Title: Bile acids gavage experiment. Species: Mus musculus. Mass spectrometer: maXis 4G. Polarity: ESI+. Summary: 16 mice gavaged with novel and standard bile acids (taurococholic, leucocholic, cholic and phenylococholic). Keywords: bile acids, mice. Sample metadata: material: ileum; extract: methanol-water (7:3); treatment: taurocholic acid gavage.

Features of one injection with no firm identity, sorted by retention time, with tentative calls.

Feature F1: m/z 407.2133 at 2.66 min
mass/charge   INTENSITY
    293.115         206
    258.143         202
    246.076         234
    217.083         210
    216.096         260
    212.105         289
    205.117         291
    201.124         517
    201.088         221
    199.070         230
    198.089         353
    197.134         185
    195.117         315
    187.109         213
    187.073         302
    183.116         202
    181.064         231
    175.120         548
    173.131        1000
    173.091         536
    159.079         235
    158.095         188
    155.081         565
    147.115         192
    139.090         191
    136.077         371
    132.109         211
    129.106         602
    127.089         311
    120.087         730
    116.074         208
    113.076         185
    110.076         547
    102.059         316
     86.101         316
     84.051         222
No formula scored well. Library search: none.

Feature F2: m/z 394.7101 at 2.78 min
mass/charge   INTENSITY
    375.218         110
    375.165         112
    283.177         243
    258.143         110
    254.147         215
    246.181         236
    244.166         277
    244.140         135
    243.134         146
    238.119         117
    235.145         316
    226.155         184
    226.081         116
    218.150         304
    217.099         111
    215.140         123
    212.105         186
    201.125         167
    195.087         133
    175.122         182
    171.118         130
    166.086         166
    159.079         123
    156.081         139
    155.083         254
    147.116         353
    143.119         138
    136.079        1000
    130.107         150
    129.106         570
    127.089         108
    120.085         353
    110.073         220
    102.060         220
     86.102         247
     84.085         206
Fragments with one fitting formula: 171.118 C13H15+, 156.081 C11H10N+. No formula scored well. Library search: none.

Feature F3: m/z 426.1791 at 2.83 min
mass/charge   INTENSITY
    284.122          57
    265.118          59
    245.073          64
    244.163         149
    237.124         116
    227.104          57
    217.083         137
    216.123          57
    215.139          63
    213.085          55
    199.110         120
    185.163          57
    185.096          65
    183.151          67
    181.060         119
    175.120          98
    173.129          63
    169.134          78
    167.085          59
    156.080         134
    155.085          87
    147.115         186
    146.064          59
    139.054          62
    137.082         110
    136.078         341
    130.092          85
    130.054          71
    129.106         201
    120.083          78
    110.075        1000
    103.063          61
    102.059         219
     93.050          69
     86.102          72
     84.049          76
Fragments with one fitting formula: 173.129 C8H17N2O2+, 169.134 C9H17N2O+. No formula scored well. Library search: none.

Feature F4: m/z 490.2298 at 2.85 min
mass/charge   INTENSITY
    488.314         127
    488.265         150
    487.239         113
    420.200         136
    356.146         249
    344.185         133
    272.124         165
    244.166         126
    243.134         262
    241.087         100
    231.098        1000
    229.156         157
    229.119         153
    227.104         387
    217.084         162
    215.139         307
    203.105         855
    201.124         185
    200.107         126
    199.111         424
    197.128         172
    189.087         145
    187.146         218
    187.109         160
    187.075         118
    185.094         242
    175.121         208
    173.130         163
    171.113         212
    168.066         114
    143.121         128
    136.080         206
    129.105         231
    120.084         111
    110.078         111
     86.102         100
Fragments with one fitting formula: 171.113 C8H15N2O2+, 168.066 C8H10NO3+. No formula scored well. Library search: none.

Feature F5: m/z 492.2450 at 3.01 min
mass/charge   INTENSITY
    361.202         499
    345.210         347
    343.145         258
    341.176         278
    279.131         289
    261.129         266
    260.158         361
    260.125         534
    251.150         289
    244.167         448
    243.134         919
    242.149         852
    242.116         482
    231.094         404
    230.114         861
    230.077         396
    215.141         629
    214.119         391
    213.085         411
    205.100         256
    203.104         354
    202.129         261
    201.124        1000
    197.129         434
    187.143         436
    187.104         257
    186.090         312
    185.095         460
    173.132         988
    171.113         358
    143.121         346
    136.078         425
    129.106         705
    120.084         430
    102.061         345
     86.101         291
Best ion formula, uncertain: C28H34N3O5+. This scan alone may not settle the call. (p = 0.59).
Peak assignments: 361.202: C21H29O5+ (loss of C7H5N3) | 345.210: C24H27NO+• | 343.145: C22H19N2O2+ (loss of C6H15NO3) | 341.176: C21H25O4+ (loss of C7H9N3O) | 260.125: C10H18N3O5+ | 243.134: C11H19N2O4+ | 242.116: C12H18O5+• | 230.114: C9H16N3O4+ | 230.077: C8H12N3O5+ | 214.119: C9H16N3O3+ | 203.104: C8H15N2O4+ | 201.124: C9H17N2O3+ | 197.129: C10H17N2O2+ | 185.095: C11H11N3+• | 171.113: C8H15N2O2+

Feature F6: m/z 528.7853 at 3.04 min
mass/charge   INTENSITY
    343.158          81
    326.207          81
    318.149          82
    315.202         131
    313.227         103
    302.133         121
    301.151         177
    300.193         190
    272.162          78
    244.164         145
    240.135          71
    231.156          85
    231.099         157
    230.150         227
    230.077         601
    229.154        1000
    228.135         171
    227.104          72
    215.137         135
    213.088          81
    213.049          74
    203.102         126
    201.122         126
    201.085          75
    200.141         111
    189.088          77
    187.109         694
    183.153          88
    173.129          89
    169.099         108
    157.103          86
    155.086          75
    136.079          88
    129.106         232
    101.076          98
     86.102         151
Fragments with one fitting formula: 173.129 C8H17N2O2+, 155.086 C12H11+. No formula scored well. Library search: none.

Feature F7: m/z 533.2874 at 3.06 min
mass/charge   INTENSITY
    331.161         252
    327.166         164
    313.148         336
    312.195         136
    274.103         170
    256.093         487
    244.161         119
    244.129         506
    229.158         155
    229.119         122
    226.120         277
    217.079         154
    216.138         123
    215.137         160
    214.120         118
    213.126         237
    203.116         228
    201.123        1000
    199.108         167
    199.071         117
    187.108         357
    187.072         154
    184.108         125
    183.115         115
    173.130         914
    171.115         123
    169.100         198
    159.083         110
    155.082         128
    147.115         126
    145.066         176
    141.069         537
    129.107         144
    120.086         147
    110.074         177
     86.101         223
Best ion formula, uncertain: C22H41N6O9+. (p = 0.76).
Peak assignments: 331.161: C13H23N4O6+ | 313.148: C8H21N6O7+ | 274.103: C10H16N3O6+ | 256.093: C10H14N3O5+ | 244.129: C10H18N3O4+ | 229.158: C14H19N3+• | 229.119: C10H17N2O4+ | 226.120: C10H16N3O3+ | 216.138: C14H18NO+ | 214.120: C9H16N3O3+ | 213.126: C13H15N3+• | 201.123: C9H17N2O3+ | 199.108: C9H15N2O3+ | 187.108: C8H15N2O3+ | 184.108: C8H14N3O2+ | 155.082: C7H11N2O2+ | 145.066: C10H9O+

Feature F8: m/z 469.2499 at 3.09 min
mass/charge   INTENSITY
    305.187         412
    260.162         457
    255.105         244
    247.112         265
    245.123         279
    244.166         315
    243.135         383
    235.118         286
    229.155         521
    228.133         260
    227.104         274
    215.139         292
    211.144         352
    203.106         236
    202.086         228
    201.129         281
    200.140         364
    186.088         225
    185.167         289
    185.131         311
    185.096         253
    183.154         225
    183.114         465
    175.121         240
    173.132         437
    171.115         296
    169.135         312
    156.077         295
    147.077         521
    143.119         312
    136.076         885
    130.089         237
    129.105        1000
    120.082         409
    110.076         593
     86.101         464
Fragments with one fitting formula: 173.132 C13H17+, 156.077 C6H10N3O2+, 136.076 C8H10NO+. Often a marker: 136.076 (tyrosine immonium); isomers are possible. No formula scored well. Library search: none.

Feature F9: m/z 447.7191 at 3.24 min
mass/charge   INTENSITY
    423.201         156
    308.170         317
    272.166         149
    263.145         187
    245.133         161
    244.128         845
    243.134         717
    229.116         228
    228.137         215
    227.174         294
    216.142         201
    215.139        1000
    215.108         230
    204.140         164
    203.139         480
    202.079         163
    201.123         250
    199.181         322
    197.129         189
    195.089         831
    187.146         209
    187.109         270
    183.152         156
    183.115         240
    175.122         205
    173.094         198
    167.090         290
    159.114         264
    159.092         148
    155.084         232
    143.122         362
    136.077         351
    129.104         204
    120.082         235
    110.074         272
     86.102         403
Fragments with one fitting formula: 159.092 C10H11N2+. No formula scored well. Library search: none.

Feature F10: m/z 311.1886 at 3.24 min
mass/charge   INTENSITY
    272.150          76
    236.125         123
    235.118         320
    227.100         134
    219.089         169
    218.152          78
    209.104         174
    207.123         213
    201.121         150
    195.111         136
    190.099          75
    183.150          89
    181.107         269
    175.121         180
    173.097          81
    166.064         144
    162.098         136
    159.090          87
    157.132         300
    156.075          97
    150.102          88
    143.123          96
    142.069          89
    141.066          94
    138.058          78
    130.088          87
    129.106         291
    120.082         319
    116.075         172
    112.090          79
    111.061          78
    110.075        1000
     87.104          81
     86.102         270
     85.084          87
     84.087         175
Fragments with one fitting formula: 150.102 C8H12N3+. No formula scored well. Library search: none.

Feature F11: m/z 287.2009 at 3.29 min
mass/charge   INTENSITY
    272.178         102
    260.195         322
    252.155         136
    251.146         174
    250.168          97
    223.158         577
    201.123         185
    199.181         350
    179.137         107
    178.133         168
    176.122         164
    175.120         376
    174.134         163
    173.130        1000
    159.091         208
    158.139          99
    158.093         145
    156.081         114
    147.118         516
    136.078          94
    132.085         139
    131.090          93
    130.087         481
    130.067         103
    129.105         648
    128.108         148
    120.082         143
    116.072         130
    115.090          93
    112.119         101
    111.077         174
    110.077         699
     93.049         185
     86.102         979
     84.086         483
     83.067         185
No formula scored well. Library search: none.

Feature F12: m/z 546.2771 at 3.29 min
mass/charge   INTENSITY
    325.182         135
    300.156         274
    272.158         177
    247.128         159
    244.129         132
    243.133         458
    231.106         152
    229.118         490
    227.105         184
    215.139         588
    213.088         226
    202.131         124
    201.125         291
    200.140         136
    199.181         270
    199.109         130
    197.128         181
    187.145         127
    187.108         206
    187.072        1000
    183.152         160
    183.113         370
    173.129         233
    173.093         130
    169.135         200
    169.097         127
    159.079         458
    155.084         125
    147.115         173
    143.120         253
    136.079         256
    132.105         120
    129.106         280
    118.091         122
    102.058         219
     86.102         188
Fragments with one fitting formula: 173.129 C8H17N2O2+. No formula scored well. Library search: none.

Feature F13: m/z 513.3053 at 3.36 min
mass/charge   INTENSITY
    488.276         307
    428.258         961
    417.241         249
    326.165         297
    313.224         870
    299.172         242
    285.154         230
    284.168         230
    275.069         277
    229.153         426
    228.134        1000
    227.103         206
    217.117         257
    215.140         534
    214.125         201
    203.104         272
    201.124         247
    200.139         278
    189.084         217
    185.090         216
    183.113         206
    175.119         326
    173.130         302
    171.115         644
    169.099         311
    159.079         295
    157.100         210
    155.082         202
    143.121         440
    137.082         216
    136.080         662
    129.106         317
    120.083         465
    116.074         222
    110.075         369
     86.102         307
Fragments with one fitting formula: 155.082 C7H11N2O2+. No formula scored well. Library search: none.

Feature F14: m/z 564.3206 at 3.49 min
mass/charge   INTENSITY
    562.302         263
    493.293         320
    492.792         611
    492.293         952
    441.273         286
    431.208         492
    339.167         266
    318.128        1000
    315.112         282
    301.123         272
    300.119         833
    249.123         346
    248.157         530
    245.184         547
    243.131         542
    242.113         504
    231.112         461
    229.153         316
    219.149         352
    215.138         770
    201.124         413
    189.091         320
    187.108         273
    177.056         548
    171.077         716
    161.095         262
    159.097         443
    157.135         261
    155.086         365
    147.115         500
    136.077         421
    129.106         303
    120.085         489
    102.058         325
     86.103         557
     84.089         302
Fragments with one fitting formula: 171.077 C7H11N2O3+, 155.086 C12H11+. No formula scored well. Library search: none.

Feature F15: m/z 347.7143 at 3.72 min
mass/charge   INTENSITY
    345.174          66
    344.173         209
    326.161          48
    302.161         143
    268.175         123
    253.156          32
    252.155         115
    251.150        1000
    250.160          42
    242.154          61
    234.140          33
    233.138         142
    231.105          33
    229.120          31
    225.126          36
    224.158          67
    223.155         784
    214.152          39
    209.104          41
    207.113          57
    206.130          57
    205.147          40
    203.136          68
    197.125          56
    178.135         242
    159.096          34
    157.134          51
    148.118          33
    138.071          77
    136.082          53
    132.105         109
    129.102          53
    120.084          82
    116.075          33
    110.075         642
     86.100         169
Fragments with one fitting formula: 129.102 C6H13N2O+. No formula scored well. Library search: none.

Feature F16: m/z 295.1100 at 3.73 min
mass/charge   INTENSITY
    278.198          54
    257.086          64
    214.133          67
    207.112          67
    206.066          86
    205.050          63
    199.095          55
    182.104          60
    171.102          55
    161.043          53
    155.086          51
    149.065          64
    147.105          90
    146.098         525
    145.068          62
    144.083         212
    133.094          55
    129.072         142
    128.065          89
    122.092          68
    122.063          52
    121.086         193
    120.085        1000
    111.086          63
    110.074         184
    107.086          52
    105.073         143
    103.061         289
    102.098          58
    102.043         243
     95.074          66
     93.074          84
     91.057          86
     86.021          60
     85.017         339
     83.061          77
Fragments with one fitting formula: 107.086 C8H11+, 83.061 C4H7N2+. No formula scored well. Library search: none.
